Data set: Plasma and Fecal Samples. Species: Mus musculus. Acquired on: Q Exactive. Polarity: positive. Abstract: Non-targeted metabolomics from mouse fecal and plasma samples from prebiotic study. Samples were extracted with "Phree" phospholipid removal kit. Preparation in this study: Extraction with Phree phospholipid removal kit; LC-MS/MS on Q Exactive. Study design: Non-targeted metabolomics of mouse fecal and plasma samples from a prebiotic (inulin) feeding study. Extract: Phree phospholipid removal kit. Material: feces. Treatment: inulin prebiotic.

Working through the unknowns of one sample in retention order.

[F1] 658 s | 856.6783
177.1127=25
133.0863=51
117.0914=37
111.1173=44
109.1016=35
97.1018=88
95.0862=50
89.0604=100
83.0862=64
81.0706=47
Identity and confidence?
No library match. Formula: undetermined. By mass alone: 133.0863 C6H13O3+, 117.0914 C6H13O2+, 111.1173 C8H15+, 109.1016 C8H13+, 97.1018 C7H13+, 95.0862 C7H11+, 89.0604 C4H9O2+, 83.0862 C6H11+, 81.0706 C6H9+. Commonly read as 133.0863 (polyethylene glycol unit), 89.0604 (polyethylene glycol unit), though other structures fit.

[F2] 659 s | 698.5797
313.3103=17 C20H41O2+
177.1124=13
133.0862=16
117.0914=25 C6H13O2+
111.1173=12 C8H15+
97.1018=20 C7H13+
89.0604=100
87.0447=11 C4H7O2+
85.1019=50 C6H13+
83.0862=14 C6H11+
Which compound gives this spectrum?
Likely formula C37H76O10 ([M+NH4]+, ion C37H80NO10+).
Ranked candidates for C37H76O10 [M+NH4]+: CCCCCCCCCCCCCCOCC(C)OCC(C)OCC(C)OCC(C)OCC(C)OCCOCCOCCOCCO, p=10%; other, p=90%

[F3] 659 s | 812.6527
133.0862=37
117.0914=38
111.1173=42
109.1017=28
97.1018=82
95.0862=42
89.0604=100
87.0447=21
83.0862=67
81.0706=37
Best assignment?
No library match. Formula: undetermined. By mass alone: 133.0862 C6H13O3+, 117.0914 C6H13O2+, 111.1173 C8H15+, 109.1017 C8H13+, 97.1018 C7H13+, 95.0862 C7H11+, 89.0604 C4H9O2+, 87.0447 C4H7O2+, 83.0862 C6H11+, 81.0706 C6H9+. Commonly read as 133.0862 (polyethylene glycol unit), 89.0604 (polyethylene glycol unit), though other structures fit.

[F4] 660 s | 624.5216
309.2425=36 C19H33O3+
277.2164=100 C18H29O2+
125.0964=23 C8H13O+
121.1015=24 C9H13+
109.1016=31 C8H13+
107.0860=22 C8H11+
97.1017=24 C7H13+
95.0861=44 C7H11+
93.0705=24 C7H9+
81.0706=45 C6H9+
What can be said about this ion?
Likely formula C37H66O6 ([M+NH4]+, ion C37H70NO6+).

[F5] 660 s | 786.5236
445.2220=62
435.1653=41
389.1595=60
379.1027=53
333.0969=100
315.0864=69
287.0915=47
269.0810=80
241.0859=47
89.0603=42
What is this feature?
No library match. Formula: undetermined. By mass alone: 89.0603 C4H9O2+. Commonly read as 89.0603 (polyethylene glycol unit), though other structures fit.

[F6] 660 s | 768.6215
133.0862=41
117.0914=40 C6H13O2+
111.1173=49 C8H15+
109.1016=33 C8H13+
97.1017=86 C7H13+
95.0861=47 C7H11+
89.0603=100
87.0447=20 C4H7O2+
83.0862=76 C6H11+
81.0705=44 C6H9+
Annotation?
Tentative composition C41H86NO11+.
Ranked candidates for C41H82O11 [M+NH4]+: CCCCCCCCC=CCCCCCCCCOCCOCCOCCOCCOCCOCCOCCOCCOCCOCCOC(C)C (in silico), p=9%; C=CCOCCOCCOCCOCCOCCOCCOCCOCCOCCOCCOCCCCCCCCCCCCCCCCCC, p=5%; other, p=86%

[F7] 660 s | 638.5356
403.3572=26 C27H47O2+
293.2475=81 C19H33O2+
261.2214=24 C18H29O+
137.1326=25 C10H17+
123.1171=38 C9H15+
121.1015=24 C9H13+
109.1016=57 C8H13+
107.0860=23 C8H11+
95.0861=100 C7H11+
81.0705=98 C6H9+
Best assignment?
Likely formula C38H68O6 ([M+NH4]+, ion C38H72NO6+).

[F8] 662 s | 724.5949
177.1123=21
133.0862=29
117.0914=28 C6H13O2+
111.1173=53 C8H15+
109.1016=31 C8H13+
97.1017=94 C7H13+
95.0861=44 C7H11+
89.0603=100
83.0862=74 C6H11+
81.0706=40 C6H9+
Annotation?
Tentative composition C39H82NO10+.
Ranked candidates for C39H78O10 [M+NH4]+: CCCCCCCCC=CCCCCCCCCOCCOCCOCCOCCOCCOCCOCCOCCOCCOC(C)C (in silico), p=7%; C=CCOCCOCCOCCOCCOCCOCCOCCOCCOCCOCCCCCCCCCCCCCCCCCC, p=6%; other, p=87%

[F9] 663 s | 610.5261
313.3102=23 C20H41O2+
177.1123=11
131.1069=16 C7H15O2+
117.0913=6 C6H13O2+
111.1172=8 C8H15+
97.1017=14 C7H13+
89.0603=100
87.0447=6 C4H7O2+
85.1018=37 C6H13+
83.0862=10 C6H11+
Identity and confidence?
Likely formula C33H68O8 ([M+NH4]+, ion C33H72NO8+). Class: Organooxygen compounds.
Ranked candidates for C33H68O8 [M+NH4]+: CCCCCCCCCCCCCCCCOCCOCCOCCOCCOCCOCCOCCOC(C)C, p=30%; CCCCCCCCCCCCCCCCOCC(C)OCC(C)OCC(C)OCCOCCOCCOCCO (in silico), p=4%; other, p=66%

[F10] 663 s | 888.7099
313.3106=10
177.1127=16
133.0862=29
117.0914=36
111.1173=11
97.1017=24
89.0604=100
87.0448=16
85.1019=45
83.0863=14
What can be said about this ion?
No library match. Formula: undetermined. By mass alone: 133.0862 C6H13O3+, 117.0914 C6H13O2+, 111.1173 C8H15+, 97.1017 C7H13+, 89.0604 C4H9O2+, 87.0448 C4H7O2+, 85.1019 C6H13+, 83.0863 C6H11+. Commonly read as 133.0862 (polyethylene glycol unit), 89.0604 (polyethylene glycol unit), though other structures fit.

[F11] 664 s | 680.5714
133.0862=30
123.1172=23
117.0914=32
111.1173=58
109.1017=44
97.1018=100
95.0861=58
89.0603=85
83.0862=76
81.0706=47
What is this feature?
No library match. Formula: undetermined. By mass alone: 133.0862 C6H13O3+, 123.1172 C9H15+, 117.0914 C6H13O2+, 111.1173 C8H15+, 109.1017 C8H13+, 97.1018 C7H13+, 95.0861 C7H11+, 89.0603 C4H9O2+, 83.0862 C6H11+, 81.0706 C6H9+. Commonly read as 133.0862 (polyethylene glycol unit), 89.0603 (polyethylene glycol unit), though other structures fit.

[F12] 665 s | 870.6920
133.0862=42
117.0914=43 C6H13O2+
111.1173=47 C8H15+
109.1016=30 C8H13+
97.1018=84 C7H13+
95.0861=43 C7H11+
89.0603=100
87.0447=24 C4H7O2+
83.0862=70 C6H11+
81.0706=40 C6H9+
Identity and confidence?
Tentative composition C46H96NO13+.

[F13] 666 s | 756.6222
313.3102=18 C20H41O2+
177.1124=13
133.0862=15
117.0914=26 C6H13O2+
111.1173=11 C8H15+
97.1018=21 C7H13+
89.0603=100
87.0447=12 C4H7O2+
85.1018=50 C6H13+
83.0862=14 C6H11+
What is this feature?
Likely formula C40H82O11 ([M+NH4]+, ion C40H86NO11+).
Ranked candidates for C40H82O11 [M+NH4]+: CCCCCCCCCCCCCCOCCOCCOCCOCCOCCOCCOCCOCCOCCOCCOCCCCCC (in silico), p=5%; CCCCCCCCCCCCCCOCC(C)OCC(C)OCC(C)OCC(C)OCC(C)OCC(C)OCCOCCOCCOCCO, p=5%; other, p=90%

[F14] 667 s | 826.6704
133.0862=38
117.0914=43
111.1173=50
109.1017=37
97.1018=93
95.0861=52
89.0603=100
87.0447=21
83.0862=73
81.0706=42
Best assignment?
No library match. Formula: undetermined. By mass alone: 133.0862 C6H13O3+, 117.0914 C6H13O2+, 111.1173 C8H15+, 109.1017 C8H13+, 97.1018 C7H13+, 95.0861 C7H11+, 89.0603 C4H9O2+, 87.0447 C4H7O2+, 83.0862 C6H11+, 81.0706 C6H9+. Commonly read as 133.0862 (polyethylene glycol unit), 89.0603 (polyethylene glycol unit), though other structures fit.

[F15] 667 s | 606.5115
571.4728=78 C37H63O4+
389.3418=39 C26H45O2+
121.1015=41 C9H13+
119.0859=37 C9H11+
109.1016=62 C8H13+
107.0860=43 C8H11+
97.1017=34 C7H13+
95.0861=100 C7H11+
93.0705=42 C7H9+
81.0706=99 C6H9+
Which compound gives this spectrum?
Likely formula C37H64O5 ([M+NH4]+, ion C37H68NO5+).
